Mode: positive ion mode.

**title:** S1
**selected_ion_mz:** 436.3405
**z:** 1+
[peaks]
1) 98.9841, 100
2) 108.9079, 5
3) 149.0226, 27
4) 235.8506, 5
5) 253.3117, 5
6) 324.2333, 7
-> Tentative composition C26H46NO4+. This scan alone may not settle the call. Some main peaks are unassigned, so the spectrum may be mixed. Observed at 64.1 min.

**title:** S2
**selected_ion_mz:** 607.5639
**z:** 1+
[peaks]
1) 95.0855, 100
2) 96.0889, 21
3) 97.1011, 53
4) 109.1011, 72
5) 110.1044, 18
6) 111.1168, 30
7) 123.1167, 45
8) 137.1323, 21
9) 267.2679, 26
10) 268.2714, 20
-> Assigned ions: 109.1011 C8H13+, 97.1011 C7H13+, 95.0855 C7H11+. Composition C39H75O4+; not identified further. Likely class: Glycerolipids. Observed at 65.1 min.

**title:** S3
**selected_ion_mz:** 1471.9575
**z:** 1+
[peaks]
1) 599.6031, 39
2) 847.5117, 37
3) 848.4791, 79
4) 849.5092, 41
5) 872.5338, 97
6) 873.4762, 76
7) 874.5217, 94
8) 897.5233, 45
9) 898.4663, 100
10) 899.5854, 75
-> Tentative composition C81H142NaO17P2+. This scan alone may not settle the call. Some main peaks are unassigned, so the spectrum may be mixed. Observed at 64.0 min.

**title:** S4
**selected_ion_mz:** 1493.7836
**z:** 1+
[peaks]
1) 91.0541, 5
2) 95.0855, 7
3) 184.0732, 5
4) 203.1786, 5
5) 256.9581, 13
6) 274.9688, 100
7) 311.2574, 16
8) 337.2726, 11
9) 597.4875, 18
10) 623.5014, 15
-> Small ions: 95.0855 C7H11+, 91.0541 C7H7+. Observed at 64.1 min.

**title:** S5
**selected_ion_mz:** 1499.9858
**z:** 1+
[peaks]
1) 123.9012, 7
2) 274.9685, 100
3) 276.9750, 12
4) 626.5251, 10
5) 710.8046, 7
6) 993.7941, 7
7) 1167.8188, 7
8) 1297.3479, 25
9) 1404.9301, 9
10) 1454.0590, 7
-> Tentative composition C83H146NaO17P2+. Observed at 64.9 min.

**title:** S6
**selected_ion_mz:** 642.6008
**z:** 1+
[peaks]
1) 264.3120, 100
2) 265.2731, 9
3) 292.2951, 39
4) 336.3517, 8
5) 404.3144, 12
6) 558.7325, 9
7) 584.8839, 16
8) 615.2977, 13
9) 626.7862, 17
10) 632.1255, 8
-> Tentative composition C39H80NO5+. Observed at 65.1 min.

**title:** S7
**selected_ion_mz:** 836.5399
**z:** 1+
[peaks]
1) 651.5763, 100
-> Tentative composition C46H79NO10P+. This scan alone may not settle the call. Observed at 64.2 min.

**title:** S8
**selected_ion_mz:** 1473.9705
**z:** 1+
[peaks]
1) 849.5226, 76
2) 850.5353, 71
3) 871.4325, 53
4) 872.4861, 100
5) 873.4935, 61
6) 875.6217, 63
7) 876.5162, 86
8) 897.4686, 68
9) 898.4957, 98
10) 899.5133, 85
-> Tentative composition C81H144NaO17P2+. This scan alone may not settle the call. Some main peaks are unassigned, so the spectrum may be mixed. Observed at 64.9 min.

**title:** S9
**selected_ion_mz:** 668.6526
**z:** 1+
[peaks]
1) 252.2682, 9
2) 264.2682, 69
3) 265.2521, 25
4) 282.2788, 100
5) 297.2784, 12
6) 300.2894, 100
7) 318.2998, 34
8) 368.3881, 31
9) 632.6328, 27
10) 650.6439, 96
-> Precursor loses H2O to 650.6439, 2 H2O to 632.6328. Assigned ions: 650.6439 C42H84NO3+, 300.2894 C18H38NO2+, 282.2788 C18H36NO+, 264.2682 C18H34N+. Probably Cer 42:0;O3, C42H85NO4, as [M+H]+. Observed at 64.7 min.

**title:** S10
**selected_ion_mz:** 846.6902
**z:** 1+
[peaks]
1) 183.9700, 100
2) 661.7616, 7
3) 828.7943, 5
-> Tentative composition C48H97NO8P+. This scan alone may not settle the call. Some main peaks are unassigned, so the spectrum may be mixed. Observed at 64.6 min.

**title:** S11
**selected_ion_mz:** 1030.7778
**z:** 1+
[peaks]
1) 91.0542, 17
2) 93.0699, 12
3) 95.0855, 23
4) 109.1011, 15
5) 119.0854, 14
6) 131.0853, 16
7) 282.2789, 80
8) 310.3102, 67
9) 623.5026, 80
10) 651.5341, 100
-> Tentative composition C61H109NO9P+. This scan alone may not settle the call. Observed at 64.2 min.
Possible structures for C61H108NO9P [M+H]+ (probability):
CCC=CCC=CCC=CCCCCCCCCCC(=O)OCC(COP(=O)(O)OCCNC(=O)CCCCCCCCCCCCCCC)OC(=O)CCCCCCCCCC=CCC=CCC=CCC (6%)
CCC=CCC=CCC=CCC=CCC=CCC=CCCCCCCCCCCCCCCCCC(=O)OCC(COP(=O)(O)OCCNC(=O)CCCCCCCCCCCCCCC)OC(=O)CCC (3%)
CCC=CCC=CCC=CCCCCCCCCCC(=O)OC(COC(=O)CCCCCCC=CCC=CCC=CCCCCC)COP(=O)(O)OCCNC(=O)CCCCCCCCCCCCCCC (3%)
none of these (88%)

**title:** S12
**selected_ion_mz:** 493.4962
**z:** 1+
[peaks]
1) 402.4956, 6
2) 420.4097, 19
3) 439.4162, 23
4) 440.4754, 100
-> Tentative composition C33H65O2+. Another ion of the same compound would help confirm this. Some main peaks are unassigned, so the spectrum may be mixed. Observed at 64.9 min.

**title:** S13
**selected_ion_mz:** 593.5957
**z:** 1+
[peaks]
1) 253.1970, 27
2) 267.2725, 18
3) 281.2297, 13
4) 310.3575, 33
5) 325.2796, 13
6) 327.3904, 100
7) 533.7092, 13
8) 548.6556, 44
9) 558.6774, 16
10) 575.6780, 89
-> Composition C38H77N2O2+; not identified further. This scan alone may not settle the call. Observed at 64.5 min.

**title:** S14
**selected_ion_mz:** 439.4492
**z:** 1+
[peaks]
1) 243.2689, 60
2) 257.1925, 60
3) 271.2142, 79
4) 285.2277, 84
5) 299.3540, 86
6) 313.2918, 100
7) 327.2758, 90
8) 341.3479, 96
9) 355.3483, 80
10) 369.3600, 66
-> Tentative composition C29H59O2+. Some main peaks are unassigned, so the spectrum may be mixed. Observed at 64.8 min.

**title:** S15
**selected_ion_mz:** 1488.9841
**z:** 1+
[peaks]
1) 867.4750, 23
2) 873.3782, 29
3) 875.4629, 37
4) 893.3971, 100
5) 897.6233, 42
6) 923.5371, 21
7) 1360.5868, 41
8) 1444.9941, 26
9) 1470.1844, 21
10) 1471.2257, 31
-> Precursor loses CO2 to 1444.9941. Tentative composition C83H144NO17P2+. Some main peaks are unassigned, so the spectrum may be mixed. Observed at 63.9 min.

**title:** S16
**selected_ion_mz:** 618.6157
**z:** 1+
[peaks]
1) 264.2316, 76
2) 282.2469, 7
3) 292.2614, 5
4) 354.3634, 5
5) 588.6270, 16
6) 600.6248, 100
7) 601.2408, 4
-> Composition C41H80NO2+; not identified further. This scan alone may not settle the call. Some main peaks are unassigned, so the spectrum may be mixed. Observed at 64.7 min.

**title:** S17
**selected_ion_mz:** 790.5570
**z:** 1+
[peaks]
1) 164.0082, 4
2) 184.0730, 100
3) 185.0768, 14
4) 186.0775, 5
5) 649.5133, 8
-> Tentatively the lipid PS 36:1 (C42H80NO10P, [M+H]+). This spectrum alone may not be enough to confirm it. Observed at 64.5 min.

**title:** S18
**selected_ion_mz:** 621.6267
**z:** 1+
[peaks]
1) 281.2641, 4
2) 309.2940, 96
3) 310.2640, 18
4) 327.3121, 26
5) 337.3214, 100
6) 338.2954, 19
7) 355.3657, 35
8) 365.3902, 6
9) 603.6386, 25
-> Composition C40H81N2O2+; not identified further. This scan alone may not settle the call. Observed at 64.8 min.

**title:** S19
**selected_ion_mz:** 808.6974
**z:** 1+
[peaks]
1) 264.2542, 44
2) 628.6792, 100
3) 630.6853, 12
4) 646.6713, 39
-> Composition C49H94NO7+; not identified further. This scan alone may not settle the call. Observed at 64.3 min.

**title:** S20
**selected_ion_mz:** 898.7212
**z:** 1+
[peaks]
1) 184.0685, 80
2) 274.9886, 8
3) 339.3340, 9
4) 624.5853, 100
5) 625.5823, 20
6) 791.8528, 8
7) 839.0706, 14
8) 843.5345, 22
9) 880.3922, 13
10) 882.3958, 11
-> Probably PC 44:2, C52H100NO8P, as [M+H]+. Observed at 64.7 min.

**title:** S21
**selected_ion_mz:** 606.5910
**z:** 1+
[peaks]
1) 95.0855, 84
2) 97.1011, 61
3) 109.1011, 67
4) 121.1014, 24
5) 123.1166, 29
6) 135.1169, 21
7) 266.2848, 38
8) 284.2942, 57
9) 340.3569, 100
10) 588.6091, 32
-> Small ions: 109.1011 C8H13+, 97.1011 C7H13+, 95.0855 C7H11+. Observed at 64.6 min.

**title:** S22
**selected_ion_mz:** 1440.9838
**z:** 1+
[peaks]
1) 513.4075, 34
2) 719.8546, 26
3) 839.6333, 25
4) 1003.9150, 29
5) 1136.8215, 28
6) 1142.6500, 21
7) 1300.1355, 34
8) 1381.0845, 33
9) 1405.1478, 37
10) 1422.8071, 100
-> Tentative composition C79H144NO17P2+. Some main peaks are unassigned, so the spectrum may be mixed. Observed at 65.0 min.

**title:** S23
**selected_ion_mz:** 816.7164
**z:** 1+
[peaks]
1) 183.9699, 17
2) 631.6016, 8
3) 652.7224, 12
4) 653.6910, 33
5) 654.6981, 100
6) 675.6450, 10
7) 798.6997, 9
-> Tentative composition C48H96NO8+. What was isolated is the M+2 isotope of that ion. Observed at 64.0 min.

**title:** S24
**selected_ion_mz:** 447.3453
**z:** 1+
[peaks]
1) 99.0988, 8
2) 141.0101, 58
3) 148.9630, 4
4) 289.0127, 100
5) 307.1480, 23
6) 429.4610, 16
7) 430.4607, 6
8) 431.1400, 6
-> Tentative composition C28H47O4+. This scan alone may not settle the call. Some main peaks are unassigned, so the spectrum may be mixed. Observed at 64.8 min.

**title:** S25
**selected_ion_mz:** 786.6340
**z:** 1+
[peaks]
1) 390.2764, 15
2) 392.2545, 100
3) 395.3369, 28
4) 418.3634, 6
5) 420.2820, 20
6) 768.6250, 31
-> Precursor loses H2O to 768.6250. Tentatively the lipid PE O-40:2 (C45H88NO7P, [M+H]+). This scan alone may not settle the call. Observed at 64.5 min.

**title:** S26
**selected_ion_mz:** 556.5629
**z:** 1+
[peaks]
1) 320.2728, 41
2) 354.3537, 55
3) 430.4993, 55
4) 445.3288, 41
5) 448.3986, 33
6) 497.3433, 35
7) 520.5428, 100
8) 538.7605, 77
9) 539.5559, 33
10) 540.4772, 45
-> Precursor loses 2 H2O to 520.5428. Tentative composition C35H74NO3+. This scan alone may not settle the call. Observed at 64.8 min.

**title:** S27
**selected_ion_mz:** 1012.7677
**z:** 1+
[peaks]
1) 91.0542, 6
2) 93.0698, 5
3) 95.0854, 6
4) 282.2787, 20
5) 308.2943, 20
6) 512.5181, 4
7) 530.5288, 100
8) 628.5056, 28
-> Small ions: 95.0854 C7H11+, 91.0542 C7H7+. Observed at 64.0 min.

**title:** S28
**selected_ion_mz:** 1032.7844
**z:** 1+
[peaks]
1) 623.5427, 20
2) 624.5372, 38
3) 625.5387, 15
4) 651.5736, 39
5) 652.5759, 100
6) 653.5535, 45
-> Tentative composition C61H109NO9P+. What was isolated is the M+2 isotope of that ion. Observed at 64.3 min.

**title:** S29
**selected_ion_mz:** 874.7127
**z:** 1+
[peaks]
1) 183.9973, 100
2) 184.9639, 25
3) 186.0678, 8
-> Tentative composition C50H99NO8P+. What was isolated is the M+2 isotope of that ion. Observed at 64.8 min.

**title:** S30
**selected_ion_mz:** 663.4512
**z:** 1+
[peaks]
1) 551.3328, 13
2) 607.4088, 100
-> Composition C42H64O4P+; not identified further. This scan alone may not settle the call. Observed at 64.4 min.

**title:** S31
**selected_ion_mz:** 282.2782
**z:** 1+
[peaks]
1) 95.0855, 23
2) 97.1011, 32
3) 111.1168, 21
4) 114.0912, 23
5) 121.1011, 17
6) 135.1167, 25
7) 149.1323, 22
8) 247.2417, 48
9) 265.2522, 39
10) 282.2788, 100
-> Precursor loses NH3 to 265.2522, H2O + NH3 to 247.2417. Assigned ions: 265.2522 C18H33O+, 247.2417 C18H31+, 97.1011 C7H13+. Tentatively the lipid FA 18:1 amide (C18H35NO, [M+H]+). Observed at 65.0 min.

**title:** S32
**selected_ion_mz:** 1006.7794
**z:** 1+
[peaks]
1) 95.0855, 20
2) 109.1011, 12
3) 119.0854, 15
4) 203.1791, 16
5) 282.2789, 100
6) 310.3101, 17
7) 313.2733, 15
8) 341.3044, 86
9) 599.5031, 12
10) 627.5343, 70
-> Main product ions: 627.5343 C41H71O4+, 341.3044 C21H41O3+, 282.2789 C18H36NO+, 95.0855 C7H11+. Tentative composition C59H109NO9P+. Observed at 64.7 min.
Possible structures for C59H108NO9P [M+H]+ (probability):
CCCCCC=CCC=CCC=CCC=CCCCC(=O)OC(COC(=O)CCCCCCCCCCCCCCCCC)COP(=O)(O)OCCNC(=O)CCCCCCCCCCCCCCC (25%)
CCCCCC=CCC=CCC=CCC=CCCCC(=O)OCC(COP(=O)(O)OCCNC(=O)CCCCCCCCCCCCCCC)OC(=O)CCCCCCCCCCCCCCCCC (20%)
none of these (55%)

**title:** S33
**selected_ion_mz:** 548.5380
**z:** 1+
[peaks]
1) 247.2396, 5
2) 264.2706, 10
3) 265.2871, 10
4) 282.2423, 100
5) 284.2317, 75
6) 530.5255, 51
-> Composition C36H70NO2+; not identified further. This scan alone may not settle the call. Observed at 64.5 min.

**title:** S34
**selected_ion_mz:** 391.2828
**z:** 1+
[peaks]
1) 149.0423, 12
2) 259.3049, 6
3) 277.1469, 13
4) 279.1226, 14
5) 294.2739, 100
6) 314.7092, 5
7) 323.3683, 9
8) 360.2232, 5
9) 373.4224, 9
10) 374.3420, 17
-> Tentative composition C24H39O4+. This scan alone may not settle the call. Some main peaks are unassigned, so the spectrum may be mixed. Observed at 64.8 min.

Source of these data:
Sample origin: Mus musculus
Instrument: LTQ Orbitrap Velos
Preparation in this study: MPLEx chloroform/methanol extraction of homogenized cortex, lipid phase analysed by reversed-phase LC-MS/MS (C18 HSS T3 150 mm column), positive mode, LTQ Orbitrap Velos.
Strain: C57BL/6J
Time: 1 days
Material: brain cortex
Method: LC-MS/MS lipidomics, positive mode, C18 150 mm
Extract: MPLEx chloroform/methanol, lipid phase
Treatment: West Nile virus E218A mutant
Title: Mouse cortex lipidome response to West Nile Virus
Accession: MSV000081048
